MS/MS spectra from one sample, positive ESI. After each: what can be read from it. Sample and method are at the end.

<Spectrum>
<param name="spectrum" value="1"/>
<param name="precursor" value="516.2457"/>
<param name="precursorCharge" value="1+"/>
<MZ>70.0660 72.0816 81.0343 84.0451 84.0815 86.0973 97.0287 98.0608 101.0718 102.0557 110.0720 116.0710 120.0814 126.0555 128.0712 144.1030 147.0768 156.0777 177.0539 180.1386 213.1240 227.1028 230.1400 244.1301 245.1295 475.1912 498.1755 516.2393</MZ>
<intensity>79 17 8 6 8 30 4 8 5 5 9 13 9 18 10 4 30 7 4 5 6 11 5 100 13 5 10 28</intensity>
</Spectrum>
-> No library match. Formula: undetermined. By mass alone: 147.0768 C5H11N2O3+, 126.0555 C6H8NO2+, 86.0973 C5H12N+, 72.0816 C4H10N+, 70.0660 C4H8N+. Commonly read as 86.0973 (leucine or isoleucine immonium), 70.0660 (proline immonium), though other structures fit. Elutes at 488 s.

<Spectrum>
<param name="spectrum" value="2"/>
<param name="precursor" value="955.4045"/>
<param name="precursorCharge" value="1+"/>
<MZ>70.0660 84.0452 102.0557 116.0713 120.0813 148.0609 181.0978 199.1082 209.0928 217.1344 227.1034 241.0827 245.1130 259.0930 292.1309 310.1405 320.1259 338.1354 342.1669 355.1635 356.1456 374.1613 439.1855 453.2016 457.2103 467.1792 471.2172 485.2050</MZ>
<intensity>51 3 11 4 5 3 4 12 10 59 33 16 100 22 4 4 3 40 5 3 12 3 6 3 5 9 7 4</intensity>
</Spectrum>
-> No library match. Formula: undetermined. By mass alone: 102.0557 C4H8NO2+, 70.0660 C4H8N+. Commonly read as 70.0660 (proline immonium), though other structures fit. Elutes at 489 s.

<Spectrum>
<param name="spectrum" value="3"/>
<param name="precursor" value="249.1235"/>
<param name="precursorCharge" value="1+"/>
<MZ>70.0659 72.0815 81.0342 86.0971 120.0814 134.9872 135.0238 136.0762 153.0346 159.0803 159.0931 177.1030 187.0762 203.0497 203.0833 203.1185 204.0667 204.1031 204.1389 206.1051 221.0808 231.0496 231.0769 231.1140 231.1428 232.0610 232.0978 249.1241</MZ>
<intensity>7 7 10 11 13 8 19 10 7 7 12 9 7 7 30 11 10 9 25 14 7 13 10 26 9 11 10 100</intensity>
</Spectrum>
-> Tentative composition C13H17N2O3+. Elutes at 487 s.

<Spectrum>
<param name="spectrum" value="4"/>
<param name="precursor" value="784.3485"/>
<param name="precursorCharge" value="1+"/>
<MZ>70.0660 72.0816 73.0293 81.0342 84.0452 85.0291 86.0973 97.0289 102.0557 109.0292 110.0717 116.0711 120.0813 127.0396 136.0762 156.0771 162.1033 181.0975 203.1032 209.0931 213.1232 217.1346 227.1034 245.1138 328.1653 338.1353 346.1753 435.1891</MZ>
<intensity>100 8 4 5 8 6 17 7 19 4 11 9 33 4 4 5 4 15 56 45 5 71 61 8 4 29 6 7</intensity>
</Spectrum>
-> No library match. Formula: undetermined. By mass alone: 120.0813 C8H10N+, 110.0717 C5H8N3+, 102.0557 C4H8NO2+, 86.0973 C5H12N+, 70.0660 C4H8N+. Commonly read as 120.0813 (phenylalanine immonium), 86.0973 (leucine or isoleucine immonium), 70.0660 (proline immonium), though other structures fit. Elutes at 487 s.

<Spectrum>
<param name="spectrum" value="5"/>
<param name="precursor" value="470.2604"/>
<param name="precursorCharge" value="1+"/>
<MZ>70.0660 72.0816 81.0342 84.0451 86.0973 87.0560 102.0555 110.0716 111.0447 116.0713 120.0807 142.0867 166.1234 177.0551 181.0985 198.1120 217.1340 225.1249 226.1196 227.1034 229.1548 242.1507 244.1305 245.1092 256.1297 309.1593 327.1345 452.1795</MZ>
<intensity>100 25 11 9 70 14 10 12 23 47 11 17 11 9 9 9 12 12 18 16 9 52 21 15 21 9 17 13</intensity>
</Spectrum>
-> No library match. Formula candidates: C21H36N5O7+ 0.12. By mass alone: 116.0713 C5H10NO2+, 111.0447 C6H7O2+, 86.0973 C5H12N+, 72.0816 C4H10N+, 70.0660 C4H8N+. Commonly read as 86.0973 (leucine or isoleucine immonium), 70.0660 (proline immonium), though other structures fit. Elutes at 488 s.

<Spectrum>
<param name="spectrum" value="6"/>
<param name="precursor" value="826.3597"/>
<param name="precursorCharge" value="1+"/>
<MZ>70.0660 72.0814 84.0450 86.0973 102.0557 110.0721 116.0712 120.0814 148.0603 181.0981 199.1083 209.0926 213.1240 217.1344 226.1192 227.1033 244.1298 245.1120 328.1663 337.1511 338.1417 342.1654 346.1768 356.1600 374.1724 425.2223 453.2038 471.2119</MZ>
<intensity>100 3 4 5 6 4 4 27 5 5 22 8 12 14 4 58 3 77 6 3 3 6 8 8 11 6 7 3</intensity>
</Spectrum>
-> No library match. Formula: undetermined. By mass alone: 120.0814 C8H10N+, 102.0557 C4H8NO2+, 86.0973 C5H12N+, 70.0660 C4H8N+. Commonly read as 120.0814 (phenylalanine immonium), 70.0660 (proline immonium), though other structures fit. Elutes at 488 s.

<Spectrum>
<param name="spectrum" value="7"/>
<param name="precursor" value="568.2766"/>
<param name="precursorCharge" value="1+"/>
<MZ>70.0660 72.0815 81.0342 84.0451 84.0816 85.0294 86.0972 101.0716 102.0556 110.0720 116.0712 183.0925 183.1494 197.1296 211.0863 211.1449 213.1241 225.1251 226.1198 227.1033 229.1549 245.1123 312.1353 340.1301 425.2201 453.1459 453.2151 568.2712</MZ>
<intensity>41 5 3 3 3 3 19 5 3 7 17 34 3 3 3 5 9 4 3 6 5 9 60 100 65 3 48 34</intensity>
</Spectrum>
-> Likely formula C29H37N5O7 ([M+H]+, ion C29H38N5O7+). Elutes at 488 s.

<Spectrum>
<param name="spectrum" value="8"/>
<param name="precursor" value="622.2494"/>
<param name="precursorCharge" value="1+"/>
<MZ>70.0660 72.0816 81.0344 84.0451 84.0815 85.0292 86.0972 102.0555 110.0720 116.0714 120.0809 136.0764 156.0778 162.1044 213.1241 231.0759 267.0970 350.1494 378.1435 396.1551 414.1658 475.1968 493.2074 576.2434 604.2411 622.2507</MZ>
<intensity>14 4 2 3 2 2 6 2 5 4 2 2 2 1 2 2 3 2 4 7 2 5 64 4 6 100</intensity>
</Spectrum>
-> Likely formula C29H37N5O9 ([M+Na]+, ion C29H37N5NaO9+). This ion alone may not settle the call. Elutes at 487 s.

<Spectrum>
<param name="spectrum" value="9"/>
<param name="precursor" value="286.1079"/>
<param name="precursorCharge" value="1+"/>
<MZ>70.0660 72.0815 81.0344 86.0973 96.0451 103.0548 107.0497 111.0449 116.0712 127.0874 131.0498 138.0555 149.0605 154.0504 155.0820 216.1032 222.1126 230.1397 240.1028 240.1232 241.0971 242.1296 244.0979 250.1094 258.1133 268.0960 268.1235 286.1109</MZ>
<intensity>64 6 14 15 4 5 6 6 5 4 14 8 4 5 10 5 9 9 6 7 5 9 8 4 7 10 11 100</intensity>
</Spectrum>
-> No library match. Formula: undetermined. Mass differences fit CO to 258.1133, C2H2O to 244.0979, CH2O2 to 240.1028. By mass alone: 155.0820 C7H11N2O2+, 138.0555 C7H8NO2+, 107.0497 C7H7O+, 86.0973 C5H12N+, 81.0344 C5H5O+. Commonly read as 86.0973 (leucine or isoleucine immonium), though other structures fit. Elutes at 489 s.

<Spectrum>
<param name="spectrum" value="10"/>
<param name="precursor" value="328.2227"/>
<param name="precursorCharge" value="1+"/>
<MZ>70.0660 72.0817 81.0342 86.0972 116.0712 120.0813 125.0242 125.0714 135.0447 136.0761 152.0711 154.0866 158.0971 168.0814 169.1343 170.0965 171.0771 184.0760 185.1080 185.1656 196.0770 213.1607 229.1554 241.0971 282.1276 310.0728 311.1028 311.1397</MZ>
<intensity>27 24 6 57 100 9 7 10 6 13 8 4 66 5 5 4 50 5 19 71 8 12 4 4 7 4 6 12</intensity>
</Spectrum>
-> [M+H]+ of C16H29N3O4; a weak lead is Val-Ile-Pro, CCC(C)C(NC(=O)C(N)C(C)C)C(=O)N1CCCC1C(=O)O or something close to it. Class: Carboxylic acids and derivatives. Elutes at 487 s.

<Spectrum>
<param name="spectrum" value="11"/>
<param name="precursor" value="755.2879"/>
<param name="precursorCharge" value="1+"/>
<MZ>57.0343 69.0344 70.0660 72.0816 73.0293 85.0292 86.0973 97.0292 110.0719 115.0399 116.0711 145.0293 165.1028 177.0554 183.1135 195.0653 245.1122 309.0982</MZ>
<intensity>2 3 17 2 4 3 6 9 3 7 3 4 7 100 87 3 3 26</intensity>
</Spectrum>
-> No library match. Formula: undetermined. By mass alone: 165.1028 C9H13N2O+, 115.0399 C5H7O3+, 97.0292 C5H5O2+, 86.0973 C5H12N+, 70.0660 C4H8N+. Commonly read as 70.0660 (proline immonium), though other structures fit. Elutes at 489 s.

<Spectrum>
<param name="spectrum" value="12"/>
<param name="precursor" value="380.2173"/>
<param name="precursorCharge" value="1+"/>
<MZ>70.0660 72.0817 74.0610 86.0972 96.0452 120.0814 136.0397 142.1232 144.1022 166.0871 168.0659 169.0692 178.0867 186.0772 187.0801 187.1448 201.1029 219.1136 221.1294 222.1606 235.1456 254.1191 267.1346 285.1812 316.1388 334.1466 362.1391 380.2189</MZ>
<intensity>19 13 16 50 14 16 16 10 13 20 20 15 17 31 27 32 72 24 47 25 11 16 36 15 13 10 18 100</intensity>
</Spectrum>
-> Tentative composition C19H30N3O5+. This scan alone may not settle the call. Elutes at 489 s.

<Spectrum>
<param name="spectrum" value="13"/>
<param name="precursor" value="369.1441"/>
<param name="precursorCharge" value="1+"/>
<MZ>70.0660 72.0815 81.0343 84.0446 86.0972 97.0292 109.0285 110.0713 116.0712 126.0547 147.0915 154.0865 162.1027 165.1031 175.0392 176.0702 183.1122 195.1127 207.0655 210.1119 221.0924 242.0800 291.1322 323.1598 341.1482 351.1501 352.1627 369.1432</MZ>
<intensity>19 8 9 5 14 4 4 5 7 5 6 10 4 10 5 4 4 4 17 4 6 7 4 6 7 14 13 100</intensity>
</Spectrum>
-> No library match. Formula: undetermined. By mass alone: 165.1031 C9H13N2O+, 154.0865 C8H12NO2+, 86.0972 C5H12N+, 81.0343 C5H5O+, 72.0815 C4H10N+. Commonly read as 86.0972 (leucine or isoleucine immonium), though other structures fit. Elutes at 489 s.

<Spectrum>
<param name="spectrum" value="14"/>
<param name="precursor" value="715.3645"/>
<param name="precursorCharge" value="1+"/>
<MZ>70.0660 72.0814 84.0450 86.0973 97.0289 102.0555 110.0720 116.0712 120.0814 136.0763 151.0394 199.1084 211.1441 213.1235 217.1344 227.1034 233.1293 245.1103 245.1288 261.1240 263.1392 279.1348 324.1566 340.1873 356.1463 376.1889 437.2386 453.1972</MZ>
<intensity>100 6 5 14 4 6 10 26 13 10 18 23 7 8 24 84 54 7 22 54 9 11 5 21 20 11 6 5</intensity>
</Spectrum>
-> [M+H]+ of C35H50N6O10; a weak lead is CC(C)CC(NC(=O)C1CCCN1C(=O)C(Cc1ccc(O)cc1)NC(=O)C1CCCN1C(=O)C(N)CCC(=O)O)C(=O)N1CCCC1C(=O)O or something close to it. Elutes at 487 s.

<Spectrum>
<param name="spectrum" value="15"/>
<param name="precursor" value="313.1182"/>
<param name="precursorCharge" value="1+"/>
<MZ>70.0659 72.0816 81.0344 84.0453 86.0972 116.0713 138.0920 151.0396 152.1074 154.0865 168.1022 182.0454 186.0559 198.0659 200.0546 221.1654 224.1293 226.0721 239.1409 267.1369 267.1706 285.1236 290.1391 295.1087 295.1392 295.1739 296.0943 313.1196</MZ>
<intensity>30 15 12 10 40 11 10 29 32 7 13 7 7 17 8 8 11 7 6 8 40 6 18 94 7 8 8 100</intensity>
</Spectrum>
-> Likely formula C17H16N2O4 ([M+H]+, ion C17H17N2O4+). Elutes at 488 s.

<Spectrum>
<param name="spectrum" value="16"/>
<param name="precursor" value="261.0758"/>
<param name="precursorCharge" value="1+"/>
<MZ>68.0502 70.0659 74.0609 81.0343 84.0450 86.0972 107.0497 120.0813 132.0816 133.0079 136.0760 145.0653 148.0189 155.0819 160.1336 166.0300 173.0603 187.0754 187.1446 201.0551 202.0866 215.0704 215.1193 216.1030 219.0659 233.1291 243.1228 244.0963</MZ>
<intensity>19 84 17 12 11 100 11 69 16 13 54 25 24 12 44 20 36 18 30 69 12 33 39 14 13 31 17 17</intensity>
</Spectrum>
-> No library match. Formula: undetermined. Mass differences fit C2H2O to 219.0659, CH2O2 to 215.0704, C2H4O2 to 201.0551, C2H2O3 to 187.0754. By mass alone: 86.0972 C5H12N+, 81.0343 C5H5O+, 74.0609 C3H8NO+, 70.0659 C4H8N+, 68.0502 C4H6N+. Commonly read as 86.0972 (leucine or isoleucine immonium), 70.0659 (proline immonium), though other structures fit. Elutes at 488 s.

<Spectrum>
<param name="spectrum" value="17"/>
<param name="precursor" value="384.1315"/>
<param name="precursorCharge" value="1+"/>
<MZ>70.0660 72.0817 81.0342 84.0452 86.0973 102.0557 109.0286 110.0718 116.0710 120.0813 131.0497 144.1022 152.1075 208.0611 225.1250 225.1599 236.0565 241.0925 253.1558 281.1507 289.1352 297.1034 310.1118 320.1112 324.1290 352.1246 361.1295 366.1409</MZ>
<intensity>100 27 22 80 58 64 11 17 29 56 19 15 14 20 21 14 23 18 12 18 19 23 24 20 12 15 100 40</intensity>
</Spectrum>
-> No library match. Formula: undetermined. By mass alone: 120.0813 C8H10N+, 102.0557 C4H8NO2+, 86.0973 C5H12N+, 84.0452 C4H6NO+, 70.0660 C4H8N+. Commonly read as 120.0813 (phenylalanine immonium), 86.0973 (leucine or isoleucine immonium), 84.0452 (glutamate or glutamine fragment), though other structures fit. Elutes at 488 s.

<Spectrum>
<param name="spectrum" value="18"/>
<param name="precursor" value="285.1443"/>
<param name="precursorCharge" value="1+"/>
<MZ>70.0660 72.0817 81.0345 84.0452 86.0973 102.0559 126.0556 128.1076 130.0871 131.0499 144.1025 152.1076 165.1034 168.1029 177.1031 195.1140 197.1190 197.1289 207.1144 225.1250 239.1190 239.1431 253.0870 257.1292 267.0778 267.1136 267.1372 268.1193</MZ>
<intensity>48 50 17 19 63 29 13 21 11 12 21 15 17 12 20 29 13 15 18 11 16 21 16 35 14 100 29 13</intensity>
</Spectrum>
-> Tentative composition C13H21N2O5+. Elutes at 489 s.

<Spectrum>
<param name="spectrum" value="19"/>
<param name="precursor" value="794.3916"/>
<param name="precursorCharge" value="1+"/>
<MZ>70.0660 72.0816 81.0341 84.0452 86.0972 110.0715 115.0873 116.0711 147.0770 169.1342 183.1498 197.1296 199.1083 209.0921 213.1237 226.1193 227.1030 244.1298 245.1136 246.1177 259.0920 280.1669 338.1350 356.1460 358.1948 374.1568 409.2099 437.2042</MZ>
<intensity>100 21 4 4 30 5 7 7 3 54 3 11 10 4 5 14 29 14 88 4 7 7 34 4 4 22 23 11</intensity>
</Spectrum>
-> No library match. Formula: undetermined. By mass alone: 169.1342 C9H17N2O+, 115.0873 C5H11N2O+, 86.0972 C5H12N+, 72.0816 C4H10N+, 70.0660 C4H8N+. Commonly read as 86.0972 (leucine or isoleucine immonium), 70.0660 (proline immonium), though other structures fit. Elutes at 488 s.

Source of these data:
Source given for the study: cereal vinegar sediment (food)
Mass spectrometer: Q Exactive HF-X
Study design: Untargeted LC-MS/MS profiling of the metabolite composition of cereal vinegar sediment, a precipitate from traditional grain vinegar. Runs are replicate extracts of the same sediment in positive mode; the hepatoprotective mouse study is not part of these runs.
Preparation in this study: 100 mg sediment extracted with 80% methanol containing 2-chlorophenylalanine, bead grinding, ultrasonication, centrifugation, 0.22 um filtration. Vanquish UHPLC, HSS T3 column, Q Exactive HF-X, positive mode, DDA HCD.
This injection: method: positive mode, HSS T3, Q Exactive HF-X; material: cereal vinegar sediment; extract: 80% methanol
Study: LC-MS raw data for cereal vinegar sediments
